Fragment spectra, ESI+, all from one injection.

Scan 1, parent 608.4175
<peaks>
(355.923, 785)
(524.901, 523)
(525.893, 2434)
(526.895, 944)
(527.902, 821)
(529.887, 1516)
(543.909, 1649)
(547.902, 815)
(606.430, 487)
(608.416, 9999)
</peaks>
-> Tentative composition C36H60NNaO3P+. Another ion of the same compound would help confirm this. It comes off at 678 s.

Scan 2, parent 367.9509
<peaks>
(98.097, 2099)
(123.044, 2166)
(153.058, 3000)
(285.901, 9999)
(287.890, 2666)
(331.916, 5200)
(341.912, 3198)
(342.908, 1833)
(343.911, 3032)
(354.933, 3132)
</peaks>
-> Likely inorganic or metal-containing ion. This scan alone may not settle the call. Confidence 0.78. It comes off at 686 s.

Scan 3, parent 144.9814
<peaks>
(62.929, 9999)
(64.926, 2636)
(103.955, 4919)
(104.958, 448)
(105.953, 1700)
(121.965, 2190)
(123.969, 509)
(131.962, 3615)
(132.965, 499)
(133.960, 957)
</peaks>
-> Likely inorganic or metal-containing ion. Confidence 0.80. It comes off at 710 s.

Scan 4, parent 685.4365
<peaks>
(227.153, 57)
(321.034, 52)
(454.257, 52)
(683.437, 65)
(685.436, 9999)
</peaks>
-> The ion is C42H63NaO4P+. Another ion of the same compound would help confirm this. It comes off at 723 s.

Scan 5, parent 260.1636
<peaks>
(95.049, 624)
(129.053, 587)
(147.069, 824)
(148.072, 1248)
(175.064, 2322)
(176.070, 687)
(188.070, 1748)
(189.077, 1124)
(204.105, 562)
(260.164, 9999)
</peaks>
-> The ion is C16H22NO2+. It comes off at 744 s.

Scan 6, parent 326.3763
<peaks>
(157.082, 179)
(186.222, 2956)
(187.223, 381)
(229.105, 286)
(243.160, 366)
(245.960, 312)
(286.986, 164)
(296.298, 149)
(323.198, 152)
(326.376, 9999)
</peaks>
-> [M]+ of C22H48N; a weak lead is Didecyl-dimethylammonium, CCCCCCCCCC[N+](C)(C)CCCCCCCCCC or something close to it. Likely class: Organonitrogen compounds. This scan alone may not settle the call. Confidence 0.53. It comes off at 751 s.
Chance of each structure for C22H48N [M]+: Didecyl-dimethylammonium, CCCCCCCCCC[N+](C)(C)CCCCCCCCCC (0.30); not listed (0.70)

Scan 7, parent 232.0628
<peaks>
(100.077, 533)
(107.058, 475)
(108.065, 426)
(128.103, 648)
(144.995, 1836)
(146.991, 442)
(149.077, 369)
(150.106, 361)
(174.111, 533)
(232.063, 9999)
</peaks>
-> No confident match or formula. It comes off at 756 s.

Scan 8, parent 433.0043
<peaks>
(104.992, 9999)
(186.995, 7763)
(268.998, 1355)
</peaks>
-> Probably not a sample metabolite as such: salt cluster ion, C10H15O10Na6+. Confidence 0.87. It comes off at 761 s.

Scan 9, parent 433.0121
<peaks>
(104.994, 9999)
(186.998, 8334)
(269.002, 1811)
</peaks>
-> Probably not a sample metabolite as such: salt cluster ion, C10H15O10Na6+. Confidence 0.87. It comes off at 763 s.

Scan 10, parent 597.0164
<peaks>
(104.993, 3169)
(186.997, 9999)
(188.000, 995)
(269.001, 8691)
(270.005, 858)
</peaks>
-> Probably not a sample metabolite as such: salt cluster ion, C14H21O14Na8+. Confidence 0.94. It comes off at 766 s.

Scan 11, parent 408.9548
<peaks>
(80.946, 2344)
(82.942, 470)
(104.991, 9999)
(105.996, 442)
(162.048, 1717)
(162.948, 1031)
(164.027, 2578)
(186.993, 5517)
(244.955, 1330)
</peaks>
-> Probably not a sample metabolite as such: salt cluster ion, C8H12O8ClNa6+. Confidence 0.94. It comes off at 769 s.

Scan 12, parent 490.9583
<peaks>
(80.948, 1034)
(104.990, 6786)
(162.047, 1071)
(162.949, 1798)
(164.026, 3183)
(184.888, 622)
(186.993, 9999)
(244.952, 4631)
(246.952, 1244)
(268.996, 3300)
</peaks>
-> Probably not a sample metabolite as such: salt cluster ion, C10H15O10ClNa7+. Confidence 0.60. It comes off at 770 s.

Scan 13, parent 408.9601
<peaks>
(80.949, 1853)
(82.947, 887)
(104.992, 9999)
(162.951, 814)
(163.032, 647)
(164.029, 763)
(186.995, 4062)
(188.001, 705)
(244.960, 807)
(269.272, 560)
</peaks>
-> Probably not a sample metabolite as such: salt cluster ion, C8H12O8ClNa6+. Confidence 0.94. It comes off at 771 s.

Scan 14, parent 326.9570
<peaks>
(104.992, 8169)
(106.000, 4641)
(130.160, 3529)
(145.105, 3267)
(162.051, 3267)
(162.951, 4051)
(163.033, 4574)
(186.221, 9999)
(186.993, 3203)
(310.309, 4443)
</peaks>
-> Unknown. It comes off at 773 s.

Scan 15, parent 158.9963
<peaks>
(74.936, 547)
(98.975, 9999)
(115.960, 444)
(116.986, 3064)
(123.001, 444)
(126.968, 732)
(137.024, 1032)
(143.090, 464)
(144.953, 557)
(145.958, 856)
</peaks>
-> Likely inorganic or metal-containing ion. Confidence 0.80. It comes off at 811 s.

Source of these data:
Instrument: impact
Medium: SCFM1 artificial sputum medium
Setting: static 24-well plate, 37 C
Run type: medium control
Time: 72 h
Study: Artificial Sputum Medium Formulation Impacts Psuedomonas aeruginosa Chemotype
